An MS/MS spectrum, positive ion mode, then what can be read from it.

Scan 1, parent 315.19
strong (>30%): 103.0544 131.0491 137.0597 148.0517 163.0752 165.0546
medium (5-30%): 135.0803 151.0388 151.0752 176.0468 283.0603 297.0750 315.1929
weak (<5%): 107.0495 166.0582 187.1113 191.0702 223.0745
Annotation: Low-mass fragments fit 135.0803 C9H11O+, 103.0544 C8H7+. No formula scored well. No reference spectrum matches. Eluted at 333 s.

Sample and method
Source: Euphorbiaceae
Instrument: Q-Exactive Plus
Preparation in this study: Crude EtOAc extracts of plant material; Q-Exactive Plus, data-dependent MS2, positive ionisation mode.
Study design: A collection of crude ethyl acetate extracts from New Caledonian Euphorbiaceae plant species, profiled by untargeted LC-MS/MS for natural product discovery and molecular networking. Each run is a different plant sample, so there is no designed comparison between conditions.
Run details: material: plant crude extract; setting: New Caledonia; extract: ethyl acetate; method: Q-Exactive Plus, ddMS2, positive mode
Study: New Caledonian Euphorbiaceae part1
